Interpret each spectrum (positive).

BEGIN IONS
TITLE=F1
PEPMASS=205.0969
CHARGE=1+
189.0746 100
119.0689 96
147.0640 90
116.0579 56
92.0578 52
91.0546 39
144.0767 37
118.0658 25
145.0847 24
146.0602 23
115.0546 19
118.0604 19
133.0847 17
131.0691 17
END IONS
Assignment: Composition C11H13N2O2+; not identified further. Much of the strong signal is not assigned to this ion. Retention time: 536 s. Energy setting: 53.

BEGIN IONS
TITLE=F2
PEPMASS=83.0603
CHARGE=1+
56.0499 100 C3H6N+ loss of HCN
74.0969 31
73.0648 25
51.5675 17
END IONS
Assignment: C4H7N2+; most likely C4H6N2 as [M+H]+. No structure assigned. (p = 0.77). Retention time: 539 s. Energy setting: 53.
Structure candidates for C4H6N2 [M+H]+, most likely first: Fomepizole, Cc1cn[nH]c1 0.41 | 1-Methylimidazole, Cn1ccnc1 0.13 | 4-methylimidazole, Cc1cnc[nH]1 0.06 | none of these 0.40

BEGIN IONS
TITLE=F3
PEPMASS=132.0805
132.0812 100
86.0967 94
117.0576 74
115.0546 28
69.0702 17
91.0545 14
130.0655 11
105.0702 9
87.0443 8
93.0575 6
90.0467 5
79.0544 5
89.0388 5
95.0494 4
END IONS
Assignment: Composition C9H10N+; not identified further. Possibly formed in the source. The spectrum may be mixed. Retention time: 539 s. Energy setting: 53.

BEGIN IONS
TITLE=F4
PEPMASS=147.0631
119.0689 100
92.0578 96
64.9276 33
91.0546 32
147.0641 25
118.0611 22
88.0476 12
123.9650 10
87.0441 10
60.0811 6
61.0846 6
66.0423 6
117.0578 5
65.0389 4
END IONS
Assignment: Precursor loses CO to 119.0689. Retention time: 540 s. Energy setting: 53.

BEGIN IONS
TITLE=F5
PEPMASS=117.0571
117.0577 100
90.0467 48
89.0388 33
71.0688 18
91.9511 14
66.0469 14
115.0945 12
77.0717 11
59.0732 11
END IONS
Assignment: Precursor loses HCN to 90.0467. Retention time: 542 s. Energy setting: 53.

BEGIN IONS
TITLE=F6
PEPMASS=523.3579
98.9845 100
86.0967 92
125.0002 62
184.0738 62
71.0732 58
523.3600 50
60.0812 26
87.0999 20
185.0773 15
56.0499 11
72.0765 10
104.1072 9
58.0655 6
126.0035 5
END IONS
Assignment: Composition C26H53NO7P+; not identified further. Likely class: Glycerophospholipids. The selected precursor is its M+1 isotope peak. (p = 0.98). Retention time: 543 s. Energy setting: 53.

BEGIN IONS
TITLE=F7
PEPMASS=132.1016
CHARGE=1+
86.0967 100 C5H12N+ loss of CH2O2
69.0702 15 C5H9+ loss of CH5NO2
117.0577 4
57.0577 3
91.9493 3
132.1026 3 C6H14NO2+ precursor
END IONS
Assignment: Tentatively Isoleucine, CCC(C)C(N)C(=O)O or a related isomer (C6H13NO2, [M+H]+). (p = 0.53). Retention time: 546 s. Energy setting: 53.
Structure candidates for C6H13NO2 [M+H]+, most likely first: Isoleucine, CCC(C)C(N)C(=O)O 0.26 | Leucine, CC(C)CC(N)C(=O)O 0.09 | Norleucine, CCCCC(N)C(=O)O 0.03 | none of these 0.62

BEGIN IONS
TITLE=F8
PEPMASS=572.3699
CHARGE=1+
86.0966 100 C5H12N+
98.9844 86
71.0732 83
572.3714 81 C28H56NNaO7P+ precursor
104.1073 55 C5H14NO+
60.0812 55 C3H10N+
125.0002 48
184.0739 40
56.0500 19 C3H6N+
58.0656 12 C3H8N+
91.0545 8 C7H7+
67.0545 8 C5H7+
79.0545 6 C6H7+
95.0493 5 C6H7O+
END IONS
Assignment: Likely the lipid LPC 20:1 (C28H56NO7P, [M+Na]+). This ion alone may not settle the call. (p = 0.88). Retention time: 547 s. Energy setting: 53.

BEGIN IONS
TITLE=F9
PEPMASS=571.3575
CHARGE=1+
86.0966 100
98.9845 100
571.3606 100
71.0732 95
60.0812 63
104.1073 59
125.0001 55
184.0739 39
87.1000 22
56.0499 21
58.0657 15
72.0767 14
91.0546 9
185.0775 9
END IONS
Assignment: C30H53NO7P+; most likely C30H52NO7P as [M+H]+. No structure assigned. The selected precursor is its M+1 isotope peak. (p = 0.84). Retention time: 549 s. Energy setting: 53.

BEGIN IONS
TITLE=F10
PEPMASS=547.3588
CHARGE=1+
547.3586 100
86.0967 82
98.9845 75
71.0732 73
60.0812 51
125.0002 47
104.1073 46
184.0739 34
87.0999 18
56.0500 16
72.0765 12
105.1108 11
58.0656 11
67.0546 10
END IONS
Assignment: No annotation. Retention time: 550 s. Energy setting: 53.

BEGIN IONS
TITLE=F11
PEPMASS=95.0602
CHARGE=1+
54.0344 100 C3H4N+ loss of C2H3N
55.0422 3
END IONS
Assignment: Composition C5H7N2+; not identified further. (p = 0.96). Retention time: 550 s. Energy setting: 53.

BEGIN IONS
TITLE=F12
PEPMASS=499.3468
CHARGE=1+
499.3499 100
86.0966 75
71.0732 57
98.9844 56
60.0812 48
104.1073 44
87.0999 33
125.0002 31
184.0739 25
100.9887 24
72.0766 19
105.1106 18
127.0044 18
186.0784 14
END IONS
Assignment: No annotation. Retention time: 553 s. Energy setting: 53.

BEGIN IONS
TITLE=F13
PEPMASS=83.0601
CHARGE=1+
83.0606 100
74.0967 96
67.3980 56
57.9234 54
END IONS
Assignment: Composition C4H7N2+; not identified further. This scan alone may not settle the call. Much of the strong signal is not assigned to this ion. Retention time: 556 s. Energy setting: 53.

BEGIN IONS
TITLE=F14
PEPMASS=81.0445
54.0344 100 C3H4N+ loss of HCN
81.0450 33 C4H5N2+ precursor
53.9979 14
55.0027 3
END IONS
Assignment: C4H5N2+; most likely C4H4N2 as [M+H]+. No structure assigned. (p = 0.90). Retention time: 556 s. Energy setting: 53.
Structure candidates for C4H4N2 [M+H]+, most likely first: Pyrimidine, c1cncnc1 0.30 | Pyrazine, c1cnccn1 0.26 | Pyridazine, c1ccnnc1 0.08 | none of these 0.36

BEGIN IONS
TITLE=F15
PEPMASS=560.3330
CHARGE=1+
86.0967 100 C5H12N+
98.9845 85 H4O4P+
71.0732 82
542.3258 53 C28H49NO7P+ loss of H2O
60.0812 50 C3H10N+
104.1074 48 C5H14NO+
125.0002 47 C2H6O4P+
184.0740 41 C5H15NO4P+
560.3386 18 C28H51NO8P+ precursor
56.0500 17 C3H6N+
58.0656 15 C3H8N+
91.0546 13 C7H7+
67.0545 6 C5H7+
95.0494 6 C6H7O+
END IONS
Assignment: C28H51NO8P+; most likely C28H50NO8P as [M+H]+. No structure assigned. (p = 0.74). Retention time: 559 s. Energy setting: 53.

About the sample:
Species: Rattus norvegicus
Acquired on: Thermo Q Exactive Orbitrap
Study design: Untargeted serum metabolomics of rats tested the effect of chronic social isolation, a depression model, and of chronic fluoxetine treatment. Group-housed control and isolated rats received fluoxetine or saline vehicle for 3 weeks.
Sample metadata: material: serum; time: 3 weeks treatment; treatment: vehicle (saline); health: control (group housed); chromatography: HILIC; SeQuant ZIC-HILIC (150 x 2.1mm,5um)
Title: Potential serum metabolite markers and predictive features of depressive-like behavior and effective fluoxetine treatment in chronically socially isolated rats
